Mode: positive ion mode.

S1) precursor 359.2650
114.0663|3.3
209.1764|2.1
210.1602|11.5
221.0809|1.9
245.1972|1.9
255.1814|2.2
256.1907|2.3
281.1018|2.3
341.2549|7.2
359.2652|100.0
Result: Neutral losses: H2O to 341.2549. Formula candidates: C17H35N4O4+, score 0.86. If right, neutral C17H34N4O4, [M+H]+. Assuming C17H35N4O4+: fragments: 341.2549 C17H33N4O3+, 256.1907 C14H26NO3+, 255.1814 C12H23N4O2+, 245.1972 C11H25N4O2+, 210.1602 C11H20N3O+, 209.1764 C11H21N4+, 114.0663 C4H8N3O+. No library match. Elutes at 13.1 min.

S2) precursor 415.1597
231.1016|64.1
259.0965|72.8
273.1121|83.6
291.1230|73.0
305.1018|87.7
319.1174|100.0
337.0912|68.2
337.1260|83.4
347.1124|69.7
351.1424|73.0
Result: Likely formula C19H26O10 ([M+H]+, ion C19H27O10+). (p = 0.80). Elutes at 12.3 min.
Annotated peaks: 231.1016 C14H15O3+ | 273.1121 C16H17O4+ | 291.1230 C16H19O5+ | 305.1018 C16H17O6+ | 319.1174 C17H19O6+ loss of C2H8O4 | 337.0912 C16H17O8+ loss of C3H10O2 | 347.1124 C18H19O7+ loss of CH8O3

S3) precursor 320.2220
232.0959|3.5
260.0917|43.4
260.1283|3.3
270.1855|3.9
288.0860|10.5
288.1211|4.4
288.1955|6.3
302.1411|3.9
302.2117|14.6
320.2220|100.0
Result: Likely formula C19H29NO3 ([M+H]+, ion C19H30NO3+). Elutes at 13.4 min.

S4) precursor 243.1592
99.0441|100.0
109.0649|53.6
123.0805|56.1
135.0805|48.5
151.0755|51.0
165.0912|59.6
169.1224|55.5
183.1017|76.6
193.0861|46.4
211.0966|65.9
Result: Likely formula C13H22O4 ([M+H]+, ion C13H23O4+). (p = 0.75). Elutes at 13.4 min.
Annotated peaks: 99.0441 C5H7O2+ | 109.0649 C7H9O+ | 123.0805 C8H11O+ | 165.0912 C10H13O2+ loss of C3H10O2 | 169.1224 C10H17O2+ loss of C3H6O2 | 183.1017 C10H15O3+ loss of C3H8O
Possible structures for C13H22O4 [M+H]+ (probability): 0.15 methyl 8,11-dioxododecanoate, COC(=O)CCCCCCC(=O)CCC(C)=O | 0.85 not listed

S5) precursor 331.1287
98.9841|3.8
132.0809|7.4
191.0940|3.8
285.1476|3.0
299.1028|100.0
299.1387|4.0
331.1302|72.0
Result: Neutral losses: CH4O to 299.1028. Formula candidates: C17H19N2O5+, score 0.58. If right, neutral C17H18N2O5, [M+H]+. Assuming C17H19N2O5+: main product ions: 299.1028 C16H15N2O4+, 132.0809 C9H10N+. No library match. Elutes at 12.4 min.

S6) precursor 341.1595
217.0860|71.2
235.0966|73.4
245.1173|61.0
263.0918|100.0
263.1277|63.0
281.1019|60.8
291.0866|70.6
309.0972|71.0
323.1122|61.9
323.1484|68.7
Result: Likely formula C17H24O7 ([M+H]+, ion C17H25O7+). (p = 0.89). Elutes at 13.2 min.
Annotated peaks: 235.0966 C13H15O4+ | 245.1173 C15H17O3+ loss of C2H8O4 | 263.0918 C14H15O5+ loss of C3H10O2 | 263.1277 C15H19O4+ loss of C2H6O3 | 281.1019 C14H17O6+ loss of C3H8O | 323.1484 C17H23O6+ loss of H2O

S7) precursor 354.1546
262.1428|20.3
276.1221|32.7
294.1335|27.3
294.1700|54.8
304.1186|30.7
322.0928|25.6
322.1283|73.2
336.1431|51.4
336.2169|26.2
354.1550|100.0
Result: Likely formula C17H23NO7 ([M+H]+, ion C17H24NO7+). (p = 0.82). Elutes at 12.9 min.
Annotated peaks: 294.1335 C15H20NO5+ loss of C2H4O2 | 304.1186 C16H18NO5+ loss of CH6O2 | 322.1283 C16H20NO6+ loss of CH4O | 354.1550 C17H24NO7+ (precursor)

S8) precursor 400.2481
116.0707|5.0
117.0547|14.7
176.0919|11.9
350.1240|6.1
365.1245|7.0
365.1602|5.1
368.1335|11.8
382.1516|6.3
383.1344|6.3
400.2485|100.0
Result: Small ions: 117.0547 C5H9O3+, 116.0707 C5H10NO2+. No formula scored well. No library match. Elutes at 12.9 min.

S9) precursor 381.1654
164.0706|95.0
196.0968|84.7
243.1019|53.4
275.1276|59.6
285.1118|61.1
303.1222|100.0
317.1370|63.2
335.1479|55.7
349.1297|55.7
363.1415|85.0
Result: Reads as calcium adduct ion (CaC12H32NO8Na+). (p = 0.69). Elutes at 13.3 min.

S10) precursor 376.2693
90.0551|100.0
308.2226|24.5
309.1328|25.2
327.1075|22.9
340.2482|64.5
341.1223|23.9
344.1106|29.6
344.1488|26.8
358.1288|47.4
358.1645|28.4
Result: Likely formula C19H37NO6 ([M+H]+, ion C19H38NO6+). Elutes at 14.1 min.

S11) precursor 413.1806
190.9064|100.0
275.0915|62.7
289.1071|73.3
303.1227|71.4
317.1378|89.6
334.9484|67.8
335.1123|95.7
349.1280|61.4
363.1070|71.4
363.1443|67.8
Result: Likely formula C20H28O9 ([M+H]+, ion C20H29O9+). (p = 0.87). Elutes at 13.7 min.
Annotated peaks: 303.1227 C17H19O5+ | 317.1378 C18H21O5+ loss of C2H8O4 | 335.1123 C17H19O7+ loss of C3H10O2 | 349.1280 C18H21O7+ loss of C2H8O2 | 363.1443 C19H23O7+ loss of CH6O2

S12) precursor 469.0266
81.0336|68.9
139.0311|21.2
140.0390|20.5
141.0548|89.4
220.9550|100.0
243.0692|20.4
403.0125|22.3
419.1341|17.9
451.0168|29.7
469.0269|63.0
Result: Neutral losses: H2O to 451.0168. Small ions: 141.0548 C7H9O3+, 81.0336 C5H5O+. No formula scored well. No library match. Elutes at 13.3 min.

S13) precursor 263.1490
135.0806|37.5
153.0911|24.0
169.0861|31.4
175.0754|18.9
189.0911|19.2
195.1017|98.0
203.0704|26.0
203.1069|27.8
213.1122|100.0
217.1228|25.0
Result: Likely formula C12H22O6 ([M+H]+, ion C12H23O6+). (p = 0.84). Elutes at 12.4 min.
Annotated peaks: 135.0806 C9H11O+ | 153.0911 C9H13O2+ | 169.0861 C9H13O3+ loss of C3H10O3 | 175.0754 C11H11O2+ loss of CH12O4 | 195.1017 C11H15O3+ loss of CH8O3 | 213.1122 C11H17O4+ loss of CH6O2

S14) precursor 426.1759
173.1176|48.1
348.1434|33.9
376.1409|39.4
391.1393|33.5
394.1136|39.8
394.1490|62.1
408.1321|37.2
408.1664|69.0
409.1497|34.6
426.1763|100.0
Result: Best ion formula, uncertain: C20H28NO9+. (p = 0.82). Elutes at 12.8 min.
Annotated peaks: 173.1176 C9H17O3+ | 391.1393 C20H23O8+ loss of H2O + NH3 | 394.1490 C19H24NO8+ loss of CH4O | 408.1664 C20H26NO8+ loss of H2O | 409.1497 C20H25O9+ loss of NH3 | 426.1763 C20H28NO9+ (precursor)

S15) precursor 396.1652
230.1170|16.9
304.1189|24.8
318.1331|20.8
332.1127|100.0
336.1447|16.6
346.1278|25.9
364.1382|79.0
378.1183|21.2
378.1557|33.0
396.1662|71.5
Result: Likely formula C19H25NO8 ([M+H]+, ion C19H26NO8+). (p = 0.86). Elutes at 12.5 min.
Annotated peaks: 230.1170 C14H16NO2+ | 304.1189 C16H18NO5+ loss of C3H8O3 | 318.1331 C17H20NO5+ loss of C2H6O3 | 332.1127 C17H18NO6+ loss of C2H8O2 | 336.1447 C17H22NO6+ loss of C2H4O2 | 346.1278 C18H20NO6+ loss of CH6O2 | 378.1557 C19H24NO7+ loss of H2O | 396.1662 C19H26NO8+ (precursor)

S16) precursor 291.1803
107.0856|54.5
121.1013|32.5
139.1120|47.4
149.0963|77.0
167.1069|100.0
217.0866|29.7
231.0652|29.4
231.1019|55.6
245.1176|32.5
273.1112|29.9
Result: Small ions: 139.1120 C9H15O+. No formula scored well. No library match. Elutes at 13.6 min.

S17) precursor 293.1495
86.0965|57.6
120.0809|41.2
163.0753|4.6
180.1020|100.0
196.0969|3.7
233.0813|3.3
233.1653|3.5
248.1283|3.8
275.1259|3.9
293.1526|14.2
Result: Likely formula C15H20N2O4 ([M+H]+, ion C15H21N2O4+). Class: Carboxylic acids and derivatives. (p = 0.85). Elutes at 12.3 min.
Annotated peaks: 86.0965 C5H12N+ | 120.0809 C8H10N+ | 163.0753 C10H11O2+ | 180.1020 C10H14NO2+ | 293.1526 C15H21N2O4+ (precursor)

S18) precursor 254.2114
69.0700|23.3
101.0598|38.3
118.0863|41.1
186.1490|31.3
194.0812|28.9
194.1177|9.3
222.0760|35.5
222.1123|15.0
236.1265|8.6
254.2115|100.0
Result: The ion is C15H28NO2+. Elutes at 12.6 min.

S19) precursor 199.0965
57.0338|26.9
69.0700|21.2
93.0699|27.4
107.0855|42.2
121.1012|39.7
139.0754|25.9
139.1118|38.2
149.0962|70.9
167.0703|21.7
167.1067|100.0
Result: The ion is C10H15O4+. (p = 1.00). Elutes at 13.2 min.
Annotated peaks: 57.0338 C3H5O+ | 69.0700 C5H9+ | 93.0699 C7H9+ | 107.0855 C8H11+ loss of C2H4O4 | 121.1012 C9H13+ loss of CH2O4 | 139.0754 C8H11O2+ loss of C2H4O2 | 167.0703 C9H11O3+ loss of CH4O

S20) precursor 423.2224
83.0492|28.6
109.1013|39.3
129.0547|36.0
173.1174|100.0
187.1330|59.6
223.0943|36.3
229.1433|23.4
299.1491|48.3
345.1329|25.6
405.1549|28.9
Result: Likely formula C19H34O10 ([M+H]+, ion C19H35O10+). Elutes at 13.7 min.

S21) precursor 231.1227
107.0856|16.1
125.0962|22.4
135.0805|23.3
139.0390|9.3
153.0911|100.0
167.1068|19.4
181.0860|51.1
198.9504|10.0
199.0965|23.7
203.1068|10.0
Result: Likely formula C11H18O5 ([M+H]+, ion C11H19O5+). (p = 0.87). Elutes at 13.2 min.
Annotated peaks: 107.0856 C8H11+ | 125.0962 C8H13O+ | 135.0805 C9H11O+ loss of C2H8O4 | 153.0911 C9H13O2+ loss of C2H6O3 | 167.1068 C10H15O2+ loss of CH2O2 + H2O | 181.0860 C10H13O3+ loss of CH6O2 | 199.0965 C10H15O4+ loss of CH4O

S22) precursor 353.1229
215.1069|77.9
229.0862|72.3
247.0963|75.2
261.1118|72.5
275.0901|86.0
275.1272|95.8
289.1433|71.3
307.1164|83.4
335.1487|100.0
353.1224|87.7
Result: The ion is C17H21O8+. (p = 0.91). Elutes at 13.0 min.
Annotated peaks: 215.1069 C14H15O2+ | 229.0862 C14H13O3+ | 247.0963 C14H15O4+ | 261.1118 C15H17O4+ loss of C2H4O4 | 275.1272 C16H19O4+ loss of CH2O4 | 353.1224 C17H21O8+ (precursor)

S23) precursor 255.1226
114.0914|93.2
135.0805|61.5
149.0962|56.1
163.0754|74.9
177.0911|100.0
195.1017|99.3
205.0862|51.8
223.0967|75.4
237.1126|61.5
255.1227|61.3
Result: Likely formula C13H18O5 ([M+H]+, ion C13H19O5+). (p = 0.87). Elutes at 13.3 min.
Annotated peaks: 135.0805 C9H11O+ | 149.0962 C10H13O+ | 163.0754 C10H11O2+ loss of C3H8O3 | 177.0911 C11H13O2+ loss of C2H6O3 | 195.1017 C11H15O3+ loss of C2H4O2 | 205.0862 C12H13O3+ loss of CH6O2 | 223.0967 C12H15O4+ loss of CH4O | 237.1126 C13H17O4+ loss of H2O | 255.1227 C13H19O5+ (precursor)

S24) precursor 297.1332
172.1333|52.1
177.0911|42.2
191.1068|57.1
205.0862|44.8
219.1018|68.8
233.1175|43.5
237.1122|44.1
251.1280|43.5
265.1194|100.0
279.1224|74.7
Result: Likely formula C15H20O6 ([M+H]+, ion C15H21O6+). (p = 0.90). Elutes at 12.9 min.
Annotated peaks: 177.0911 C11H13O2+ | 191.1068 C12H15O2+ | 205.0862 C12H13O3+ loss of C3H8O3 | 219.1018 C13H15O3+ loss of C2H6O3 | 233.1175 C14H17O3+ loss of CH2O2 + H2O | 237.1122 C13H17O4+ loss of C2H4O2 | 251.1280 C14H19O4+ loss of CH2O2 | 279.1224 C15H19O5+ loss of H2O

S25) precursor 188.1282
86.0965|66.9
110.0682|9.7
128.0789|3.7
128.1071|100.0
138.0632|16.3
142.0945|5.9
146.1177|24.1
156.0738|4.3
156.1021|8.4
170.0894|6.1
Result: Likely formula C9H17NO3 ([M+H]+, ion C9H18NO3+). Class: Carboxylic acids and derivatives. (p = 0.88). Elutes at 12.9 min.
Annotated peaks: 86.0965 C5H12N+ | 128.1071 C7H14NO+ loss of C2H4O2 | 146.1177 C7H16NO2+ loss of C2H2O | 156.1021 C8H14NO2+ loss of CH4O

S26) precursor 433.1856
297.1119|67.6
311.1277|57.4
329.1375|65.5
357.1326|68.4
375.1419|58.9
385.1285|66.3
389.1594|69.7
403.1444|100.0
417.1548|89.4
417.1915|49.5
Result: Best ion formula, uncertain: C23H29O8+. (p = 0.72). Elutes at 14.1 min.
Annotated peaks: 297.1119 C18H17O4+ | 311.1277 C19H19O4+ | 357.1326 C20H21O6+ loss of C3H8O2 | 385.1285 C21H21O7+ loss of C2H8O | 389.1594 C21H25O7+ loss of C2H4O | 417.1548 C22H25O8+ loss of CH4

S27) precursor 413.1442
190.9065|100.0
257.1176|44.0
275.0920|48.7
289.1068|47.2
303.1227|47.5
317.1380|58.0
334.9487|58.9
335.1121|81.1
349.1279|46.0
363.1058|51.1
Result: Likely formula C19H24O10 ([M+H]+, ion C19H25O10+). (p = 0.87). Elutes at 13.7 min.
Annotated peaks: 257.1176 C16H17O3+ | 275.0920 C15H15O5+ | 289.1068 C16H17O5+ | 303.1227 C17H19O5+ | 317.1380 C18H21O5+ loss of CH4O5 | 335.1121 C17H19O7+ loss of C2H6O3 | 349.1279 C18H21O7+ loss of CH2O2 + H2O

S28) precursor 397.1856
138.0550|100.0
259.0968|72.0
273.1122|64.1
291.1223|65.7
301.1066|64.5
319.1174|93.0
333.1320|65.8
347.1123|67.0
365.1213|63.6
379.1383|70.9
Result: Likely formula C20H28O8 ([M+H]+, ion C20H29O8+). (p = 0.96). Elutes at 13.6 min.
Annotated peaks: 291.1223 C16H19O5+ | 301.1066 C17H17O5+ loss of C3H12O3 | 319.1174 C17H19O6+ loss of C3H10O2

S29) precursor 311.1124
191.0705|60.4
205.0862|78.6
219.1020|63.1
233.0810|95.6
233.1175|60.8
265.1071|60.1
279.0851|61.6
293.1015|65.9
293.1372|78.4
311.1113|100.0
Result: Likely formula C15H18O7 ([M+H]+, ion C15H19O7+). (p = 0.75). Elutes at 12.3 min.
Annotated peaks: 191.0705 C11H11O3+ | 205.0862 C12H13O3+ | 219.1020 C13H15O3+ loss of C2H4O4 | 233.0810 C13H13O4+ loss of C2H6O3 | 233.1175 C14H17O3+ loss of CH2O4 | 265.1071 C14H17O5+ loss of CH2O2 | 293.1015 C15H17O6+ loss of H2O | 311.1113 C15H19O7+ (precursor)

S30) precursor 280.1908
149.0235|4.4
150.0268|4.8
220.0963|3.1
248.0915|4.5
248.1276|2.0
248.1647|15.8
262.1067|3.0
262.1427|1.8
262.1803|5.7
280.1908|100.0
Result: Best ion formula, uncertain: C16H26NO3+. (p = 0.84). Elutes at 12.9 min.
Annotated peaks: 149.0235 C8H5O3+ | 248.1647 C15H22NO2+ loss of CH4O | 262.1803 C16H24NO2+ loss of H2O | 280.1908 C16H26NO3+ (precursor)

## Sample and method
Listed for the study as a whole: Synechococcus, environmental samples
MS platform: Q Exactive HF
Preparation in this study: Extracts analysed by reversed-phase LC-MS/MS on a Q Exactive HF in positive mode; triplicate injections.
This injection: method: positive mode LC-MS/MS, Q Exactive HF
Study: DOM Interlab-LCMS 2021 - Lab24
Tags: InterLab Study, DOM
